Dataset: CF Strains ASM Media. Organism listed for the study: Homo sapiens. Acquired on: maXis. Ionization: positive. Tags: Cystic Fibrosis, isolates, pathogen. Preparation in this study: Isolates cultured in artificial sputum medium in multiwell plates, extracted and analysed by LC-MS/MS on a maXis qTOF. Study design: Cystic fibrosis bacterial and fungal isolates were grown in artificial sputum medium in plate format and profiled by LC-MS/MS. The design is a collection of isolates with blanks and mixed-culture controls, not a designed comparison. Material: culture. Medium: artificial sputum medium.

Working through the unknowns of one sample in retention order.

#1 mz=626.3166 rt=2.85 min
623.030 298
622.024 76
599.311 88
559.017 73
549.746 79
526.242 85
463.048 81
457.214 248
456.211 460
455.228 76
438.243 101
412.256 79
381.212 79
381.139 73
346.176 76 C18H24N3O4+
341.210 77
335.171 84
317.096 81
288.155 102
287.146 170
286.141 999
268.128 130
240.134 84 C11H18N3O3+
224.102 93 C10H14N3O3+
217.117 77
217.082 83
211.115 76
191.162 97 C6H19N6O+
189.088 114
171.081 186 C12H11O+
155.200 96
155.080 157
143.081 81 C6H11N2O2+
137.026 72
127.089 145
108.966 80
ID: Tentative composition C27H44N7O10+. The call may need more than this one scan. Estimated probability 0.56.
Possible structures for C27H43N7O10 [M+H]+ (probability): 10% CC(C)C(N)C(=O)NCC(=O)N1CCCC1C(=O)N1CC(O)CC1C(=O)NCC(=O)N1CCCC1C(=O)NC(CO)C(=O)O (in silico); 90% other

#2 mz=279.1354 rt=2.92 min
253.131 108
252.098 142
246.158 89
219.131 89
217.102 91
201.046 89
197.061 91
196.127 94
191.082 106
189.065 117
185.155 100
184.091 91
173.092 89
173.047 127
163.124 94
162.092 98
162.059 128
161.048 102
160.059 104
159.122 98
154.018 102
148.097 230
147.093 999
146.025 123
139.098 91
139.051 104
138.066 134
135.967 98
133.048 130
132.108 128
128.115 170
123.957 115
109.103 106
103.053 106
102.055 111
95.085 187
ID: Tentative composition C14H19N2O4+. Some main peaks are unassigned, so the spectrum may be mixed.

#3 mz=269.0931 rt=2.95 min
255.099 76
234.091 60
228.085 85
227.082 258 C13H11N2O2+ (C2H2O lost)
226.097 79
213.090 117 C14H13O2+ (CN2O lost)
213.065 137
212.060 999
212.012 70
211.084 70
209.154 88
208.080 68
207.825 58
206.903 78
196.083 70
185.107 70 C12H13N2+ (C3O3 lost)
184.069 97
183.092 79 C12H11N2+ (C3H2O3 lost)
183.054 152 C11H7N2O+ (C4H6O2 lost)
180.084 67
164.126 63
156.068 95
149.010 71
142.067 64
131.002 121
113.075 59
112.990 99
110.073 82
99.029 57
98.974 63
97.076 75
95.063 74
94.049 70
93.055 67
88.043 85
66.086 72
ID: Tentative composition C15H13N2O3+. Estimated probability 0.57.

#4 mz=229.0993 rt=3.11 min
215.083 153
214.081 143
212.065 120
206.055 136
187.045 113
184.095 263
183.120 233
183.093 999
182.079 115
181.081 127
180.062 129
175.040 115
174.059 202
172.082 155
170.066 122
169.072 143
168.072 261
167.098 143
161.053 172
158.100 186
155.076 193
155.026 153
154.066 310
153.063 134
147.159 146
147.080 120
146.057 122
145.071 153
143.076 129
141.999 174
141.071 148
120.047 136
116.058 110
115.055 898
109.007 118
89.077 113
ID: Composition C13H13N2O2+; not identified further. A better scan would help confirm this. Some main peaks are unassigned, so the spectrum may be mixed.

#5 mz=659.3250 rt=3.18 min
659.328 295 precursor
615.225 108
605.191 108
572.259 105 C24H38N5O11+ (C4H9NO lost)
570.201 102
569.319 98 C27H45N4O9+ (CH2N2O3 lost)
561.247 97 C22H37N6O11+ (C6H10O lost)
548.213 102
534.123 97
512.933 100
444.163 100 C18H26N3O10+
411.226 179
402.235 103
401.241 119
384.218 97 C23H30NO4+
383.264 97
383.234 232 C23H31N2O3+
350.137 103
344.181 118
317.159 150
316.154 302
298.142 400
280.131 110
265.078 100
251.105 110
231.098 999
229.208 98
229.121 136
192.101 111
185.166 129 C10H21N2O+
183.163 118
154.163 95
132.098 100
131.118 100 C6H15N2O+
86.097 390 C5H12N+
86.060 95 C4H8NO+
ID: Tentative composition C28H47N6O12+. Estimated probability 0.54.
Possible structures for C28H46N6O12 [M+H]+ (probability): 13% CCC(C)C(NC(=O)C(NC(=O)C(NC(=O)C(N)CC(=O)O)C(C)O)C(C)C)C(=O)N1CCCC1C(=O)NC(CC(=O)O)C(=O)O; 87% other

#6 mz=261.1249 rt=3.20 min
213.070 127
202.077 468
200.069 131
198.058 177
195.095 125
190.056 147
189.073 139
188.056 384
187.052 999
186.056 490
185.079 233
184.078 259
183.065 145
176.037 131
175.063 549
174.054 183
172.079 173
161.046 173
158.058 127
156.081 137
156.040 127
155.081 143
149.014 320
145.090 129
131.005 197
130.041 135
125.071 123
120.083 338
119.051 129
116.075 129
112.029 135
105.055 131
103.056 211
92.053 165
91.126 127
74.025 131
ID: Tentative composition C14H17N2O3+. A better scan would help confirm this. Some main peaks are unassigned, so the spectrum may be mixed.

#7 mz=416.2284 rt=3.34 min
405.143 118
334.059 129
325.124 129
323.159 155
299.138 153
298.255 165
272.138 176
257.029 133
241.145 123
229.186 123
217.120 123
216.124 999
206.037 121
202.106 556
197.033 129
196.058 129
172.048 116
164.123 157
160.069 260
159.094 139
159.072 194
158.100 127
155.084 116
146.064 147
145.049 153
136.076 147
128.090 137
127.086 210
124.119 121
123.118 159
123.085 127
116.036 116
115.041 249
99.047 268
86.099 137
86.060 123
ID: By mass alone: 123.118 C9H15+, 86.060 C4H8NO+.

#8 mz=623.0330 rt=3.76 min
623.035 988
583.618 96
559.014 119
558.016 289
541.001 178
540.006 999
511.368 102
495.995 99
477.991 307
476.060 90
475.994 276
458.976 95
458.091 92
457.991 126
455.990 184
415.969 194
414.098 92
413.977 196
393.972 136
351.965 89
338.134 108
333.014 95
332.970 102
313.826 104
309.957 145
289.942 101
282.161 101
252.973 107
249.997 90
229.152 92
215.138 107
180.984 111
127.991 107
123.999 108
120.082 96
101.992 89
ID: Losses from the precursor: CH2O2 + H2O to 559.014. By mass alone: 120.082 C8H10N+.

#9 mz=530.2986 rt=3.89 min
484.154 184
468.794 160
434.174 154
433.193 169
412.301 157
399.212 178
383.234 218 C23H31N2O3+
381.177 189 C17H25N4O6+
366.101 189
345.285 204
344.098 160 C15H14N5O5+
331.105 163 C15H15N4O5+
323.153 181 C18H19N4O2+
303.157 169
302.880 166
299.190 233
286.176 184 C13H24N3O4+
285.121 175
285.072 210
280.105 154 C11H14N5O4+
271.132 186 C17H19O3+
267.046 175
235.013 154
229.155 999 C11H21N2O3+
215.086 184 C17H11+
209.099 172
203.104 154 C8H15N2O4+
195.085 230
159.093 297
155.085 641 C12H11+
148.089 198
131.002 201
127.088 463
120.080 198 C8H10N+
115.037 172
86.096 154 C5H12N+
ID: Tentative composition C27H40N5O6+. A better scan would help confirm this. Estimated probability 0.77.
Possible structures for C27H39N5O6 [M+H]+ (probability): 13% CCC(C)C(NC(=O)C1CCCN1C(=O)C(Cc1ccccc1)NC(=O)C1CCCN1C(=O)CN)C(=O)O; 8% CC(C)CC(NC(=O)C1CCCN1C(=O)C(Cc1ccccc1)NC(=O)C1CCCN1C(=O)CN)C(=O)O; 3% CC=C(NC(=O)C(C)N)C(=O)NC(Cc1ccccc1)C(=O)N1CCCC1C(=O)NC(CC(C)C)C(=O)O (in silico); 76% other

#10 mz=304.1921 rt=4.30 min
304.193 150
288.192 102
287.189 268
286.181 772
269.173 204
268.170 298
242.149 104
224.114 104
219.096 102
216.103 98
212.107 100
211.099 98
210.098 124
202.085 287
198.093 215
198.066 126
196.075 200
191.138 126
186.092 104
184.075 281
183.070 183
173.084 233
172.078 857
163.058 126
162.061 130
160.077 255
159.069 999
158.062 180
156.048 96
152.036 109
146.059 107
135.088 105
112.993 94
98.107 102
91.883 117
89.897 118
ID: Composition C18H26NO3+; not identified further.

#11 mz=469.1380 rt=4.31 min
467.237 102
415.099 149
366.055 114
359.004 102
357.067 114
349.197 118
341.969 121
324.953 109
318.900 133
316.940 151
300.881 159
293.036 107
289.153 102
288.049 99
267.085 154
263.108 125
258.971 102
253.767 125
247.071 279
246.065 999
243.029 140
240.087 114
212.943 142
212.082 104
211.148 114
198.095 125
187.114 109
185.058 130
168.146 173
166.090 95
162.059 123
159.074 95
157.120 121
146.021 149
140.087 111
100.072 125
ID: Tentative composition C26H18N6NaO2+. This ion alone may not settle the call.

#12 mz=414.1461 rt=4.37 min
386.136 87
384.132 114
383.126 971
382.117 97 C23H16N3O3+ (CH4O lost)
369.109 172
368.109 417
367.126 114
366.121 202 C23H16N3O2+ (CH4O2 lost)
365.118 210
355.132 100
352.097 103
351.097 333
350.093 999 C22H12N3O2+ (C2H8O2 lost)
340.102 97
339.946 98
293.058 96
264.087 87
249.063 126
237.110 133
237.064 112 C14H9N2O2+
235.025 82
224.088 106
223.086 394 C14H11N2O+
217.163 77
211.089 173
210.129 91
210.079 137
209.067 215
206.073 93
202.110 98
190.047 94
182.084 80
138.131 81
132.085 91
120.056 86 C6H6N3+
116.051 94
ID: Tentative composition C24H20N3O4+. Estimated probability 0.57.
Possible structures for C24H19N3O4 [M+H]+ (probability): 38% Lycogarubin C, COC(=O)c1[nH]c(C(=O)OC)c(-c2c[nH]c3ccccc23)c1-c1c[nH]c2ccccc12; 62% other

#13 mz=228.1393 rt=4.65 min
209.092 108
208.028 88
199.098 92
198.094 140
198.067 100
187.097 175
186.089 88
185.074 210
183.105 100
183.068 269
181.056 98
180.065 95
172.077 88 C11H10NO+ (C4H8 lost)
162.054 92
160.101 107
160.073 168
159.069 999
158.063 147
156.082 108
154.065 147 C11H8N+ (C4H10O lost)
149.031 93
146.061 123 C9H8NO+ (C6H10 lost)
143.071 95
136.931 102
131.074 165
130.065 185 C9H8N+ (C6H10O lost)
128.065 118
121.052 108
120.047 95
116.841 95
111.903 98
111.050 100
105.034 113 C7H5O+
104.048 113 C7H6N+
97.970 93
93.070 92 C7H9+
ID: Tentative composition C15H18NO+. Estimated probability 0.84.
Possible structures for C15H17NO [M+H]+ (probability): 15% 2-[(E)-3-methylpent-2-enyl]-1H-quinolin-4-one, CCC(C)=CCc1cc(=O)c2ccccc2[nH]1; 4% 6,7,8,9,10,11-hexahydro-5H-cycloocta[b]quinolin-12-one, O=c1c2c([nH]c3ccccc13)CCCCCC2; 81% other

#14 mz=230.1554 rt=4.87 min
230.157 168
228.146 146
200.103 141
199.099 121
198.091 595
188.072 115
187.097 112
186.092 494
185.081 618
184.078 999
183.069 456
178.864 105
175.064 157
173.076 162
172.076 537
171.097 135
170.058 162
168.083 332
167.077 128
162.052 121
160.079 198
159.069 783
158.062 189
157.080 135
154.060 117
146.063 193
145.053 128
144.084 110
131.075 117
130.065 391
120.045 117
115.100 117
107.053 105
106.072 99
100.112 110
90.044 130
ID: Tentative composition C15H20NO+. Some main peaks are unassigned, so the spectrum may be mixed.

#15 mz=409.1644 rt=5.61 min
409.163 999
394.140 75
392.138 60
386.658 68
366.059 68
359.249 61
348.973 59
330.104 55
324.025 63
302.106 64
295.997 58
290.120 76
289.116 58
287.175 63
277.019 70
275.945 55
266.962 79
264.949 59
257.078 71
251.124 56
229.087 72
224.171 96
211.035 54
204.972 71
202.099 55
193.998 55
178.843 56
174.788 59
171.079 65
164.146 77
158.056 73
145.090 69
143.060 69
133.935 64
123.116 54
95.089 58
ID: Tentative composition C22H26NaO6+. A better scan would help confirm this.
